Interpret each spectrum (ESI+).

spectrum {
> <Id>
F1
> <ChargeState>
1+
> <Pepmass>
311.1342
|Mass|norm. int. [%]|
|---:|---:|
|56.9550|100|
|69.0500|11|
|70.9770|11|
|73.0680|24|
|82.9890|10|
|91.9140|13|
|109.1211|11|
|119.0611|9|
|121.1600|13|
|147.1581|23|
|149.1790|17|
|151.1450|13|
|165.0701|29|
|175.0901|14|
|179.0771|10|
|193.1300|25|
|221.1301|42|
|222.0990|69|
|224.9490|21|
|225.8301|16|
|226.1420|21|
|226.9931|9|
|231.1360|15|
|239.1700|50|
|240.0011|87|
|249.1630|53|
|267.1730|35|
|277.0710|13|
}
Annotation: Reads as siloxane background ion. A better scan would help confirm this. RT 35.6 min.

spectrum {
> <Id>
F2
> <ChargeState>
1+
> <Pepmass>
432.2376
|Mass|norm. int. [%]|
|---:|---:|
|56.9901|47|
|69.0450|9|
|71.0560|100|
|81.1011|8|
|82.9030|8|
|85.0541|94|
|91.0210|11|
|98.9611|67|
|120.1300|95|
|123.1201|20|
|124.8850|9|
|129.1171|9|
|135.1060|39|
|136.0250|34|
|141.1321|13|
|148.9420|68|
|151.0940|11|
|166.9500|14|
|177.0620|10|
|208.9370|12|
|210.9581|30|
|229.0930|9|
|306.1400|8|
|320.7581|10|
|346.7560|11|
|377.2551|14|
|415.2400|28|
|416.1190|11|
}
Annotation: Ion formula probably C24H34NO6+. A better scan would help confirm this. Much of the strong signal is not assigned to this ion. RT 35.6 min.

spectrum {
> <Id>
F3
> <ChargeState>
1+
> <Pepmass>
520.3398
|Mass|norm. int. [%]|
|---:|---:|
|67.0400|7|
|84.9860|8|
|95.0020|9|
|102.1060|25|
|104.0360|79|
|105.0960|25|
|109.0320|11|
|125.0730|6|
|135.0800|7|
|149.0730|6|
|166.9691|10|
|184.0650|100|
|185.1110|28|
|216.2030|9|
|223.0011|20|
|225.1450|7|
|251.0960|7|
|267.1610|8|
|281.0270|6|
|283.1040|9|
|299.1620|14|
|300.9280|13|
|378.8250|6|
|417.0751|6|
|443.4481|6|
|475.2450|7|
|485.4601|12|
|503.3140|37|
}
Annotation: Ion formula C26H51NO7P+; adduct and structure open. A better scan would help confirm this. Much of the strong signal is not assigned to this ion. RT 35.6 min.

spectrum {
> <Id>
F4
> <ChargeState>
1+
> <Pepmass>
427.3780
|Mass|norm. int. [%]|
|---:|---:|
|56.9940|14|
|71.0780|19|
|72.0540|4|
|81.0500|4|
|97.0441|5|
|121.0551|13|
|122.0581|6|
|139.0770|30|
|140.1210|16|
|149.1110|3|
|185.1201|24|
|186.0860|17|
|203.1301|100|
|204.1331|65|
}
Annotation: Likely formula C26H50O4 ([M+H]+, ion C26H51O4+). Much of the strong signal is not assigned to this ion. RT 35.6 min.

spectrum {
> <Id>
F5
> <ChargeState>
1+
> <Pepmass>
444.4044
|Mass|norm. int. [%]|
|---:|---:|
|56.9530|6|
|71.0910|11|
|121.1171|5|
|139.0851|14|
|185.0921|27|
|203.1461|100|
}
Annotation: Ion formula probably C26H54NO4+. A better scan would help confirm this. Much of the strong signal is not assigned to this ion. RT 35.6 min.

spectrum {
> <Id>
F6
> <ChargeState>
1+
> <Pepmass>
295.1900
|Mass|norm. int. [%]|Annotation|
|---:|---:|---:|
|56.9771|16||
|73.0331|20||
|91.0120|22||
|161.0311|3||
|221.1110|6||
|225.1120|100|C12H17O4+ loss of C5H10|
|227.0401|14||
|249.1631|4||
|277.1241|3||
}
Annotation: Ion formula probably C17H27O4+. RT 35.6 min.

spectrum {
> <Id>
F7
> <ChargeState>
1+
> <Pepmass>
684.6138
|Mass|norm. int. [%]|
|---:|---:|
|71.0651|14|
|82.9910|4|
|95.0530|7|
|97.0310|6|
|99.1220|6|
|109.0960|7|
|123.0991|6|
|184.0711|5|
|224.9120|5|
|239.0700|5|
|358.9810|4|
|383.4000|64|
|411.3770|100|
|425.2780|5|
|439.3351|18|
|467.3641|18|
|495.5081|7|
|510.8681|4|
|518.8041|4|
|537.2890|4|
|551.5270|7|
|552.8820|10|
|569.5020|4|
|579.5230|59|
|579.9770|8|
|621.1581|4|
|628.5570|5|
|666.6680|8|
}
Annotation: Ion formula probably C41H82NO6+. RT 35.6 min.

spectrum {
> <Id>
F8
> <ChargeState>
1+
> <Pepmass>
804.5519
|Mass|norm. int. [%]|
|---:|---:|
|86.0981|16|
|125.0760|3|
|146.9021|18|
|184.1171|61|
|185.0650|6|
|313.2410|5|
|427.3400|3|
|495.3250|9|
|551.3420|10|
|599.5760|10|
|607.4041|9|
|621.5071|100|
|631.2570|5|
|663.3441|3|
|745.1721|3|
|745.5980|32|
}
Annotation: Ion formula C44H80NNaO8P+; adduct and structure open. A better scan would help confirm this. RT 35.6 min.

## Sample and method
Organism or sample type: Homo sapiens
Mass spectrometer: Orbitrap Eclipse
Method: MS/MS in quadrupole linear ion trap
Material: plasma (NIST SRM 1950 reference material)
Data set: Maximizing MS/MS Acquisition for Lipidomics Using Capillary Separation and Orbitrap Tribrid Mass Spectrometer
Keywords: lipidomics, nanoLC, tribrid instrument
